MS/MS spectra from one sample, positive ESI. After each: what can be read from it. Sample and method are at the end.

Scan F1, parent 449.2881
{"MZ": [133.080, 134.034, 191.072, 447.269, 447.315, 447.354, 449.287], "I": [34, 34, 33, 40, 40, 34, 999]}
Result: Ion formula C24H42NaO6+; adduct and structure open. This ion alone may not settle the call. It comes off at 9.7 min.

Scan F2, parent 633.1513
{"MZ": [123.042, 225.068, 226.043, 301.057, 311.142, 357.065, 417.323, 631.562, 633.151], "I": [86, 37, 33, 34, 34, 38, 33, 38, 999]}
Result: Likely siloxane background ion. A better scan would help confirm this. It comes off at 8.8 min.

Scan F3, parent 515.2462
{"MZ": [123.041, 133.085, 135.079, 137.058, 181.085, 197.078, 223.092, 235.097, 237.110, 239.088, 251.120, 255.120, 271.117, 283.269, 295.150, 311.145, 513.264, 513.387], "I": [999, 264, 267, 422, 633, 506, 506, 236, 388, 267, 341, 394, 295, 313, 267, 493, 574, 502], "ann": ["", "C6H13O3+", "", "", "C10H13O3+", "", "", "", "", "", "", "", "", "", "", "", "", ""]}
Result: Ion formula probably C21H35N6O9+. This spectrum alone may not be enough to confirm it. It comes off at 10.7 min.

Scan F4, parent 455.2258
{"MZ": [123.042, 123.081, 135.077, 181.087, 183.063, 191.077, 209.079, 223.090, 225.075, 253.103, 267.117, 293.137, 307.152, 325.160, 453.205], "I": [999, 390, 429, 373, 407, 326, 960, 437, 407, 369, 364, 450, 416, 523, 326], "ann": ["", "C8H11O+", "", "", "", "", "", "C11H15N2OS+", "C12H9N4O+", "C17H17S+", "", "", "", "", ""]}
Result: Ion formula probably C23H31N6O2S+. A better scan would help confirm this. It comes off at 10.9 min.

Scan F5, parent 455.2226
{"MZ": [121.059, 123.044, 137.057, 181.087, 193.084, 197.081, 209.078, 211.094, 224.097, 237.108, 267.126, 295.155, 453.249, 455.228], "I": [359, 830, 545, 342, 536, 493, 999, 398, 424, 411, 437, 368, 342, 420], "ann": ["", "", "", "", "", "", "", "C7H11N6O2+", "", "", "C12H19N4OS+ (loss of C11H12N2O)", "", "", ""]}
Result: Ion formula probably C23H31N6O2S+. A better scan would help confirm this. It comes off at 11.0 min.

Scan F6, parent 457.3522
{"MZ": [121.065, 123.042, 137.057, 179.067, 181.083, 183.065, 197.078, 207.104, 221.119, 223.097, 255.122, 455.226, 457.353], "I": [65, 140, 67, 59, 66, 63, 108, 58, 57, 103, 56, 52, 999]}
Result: Ion formula probably C26H49O6+. A better scan would help confirm this. It comes off at 11.5 min.

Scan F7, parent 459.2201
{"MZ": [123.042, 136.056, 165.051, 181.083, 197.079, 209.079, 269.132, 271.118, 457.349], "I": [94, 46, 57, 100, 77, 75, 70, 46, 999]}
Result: Likely magnesium adduct ion: MgC16H38N3O8Cl+. A better scan would help confirm this. It comes off at 11.2 min.

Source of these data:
Mass spectrometer: maXis
Run type: blank
Dataset: Urine Storage Study 5.16.22
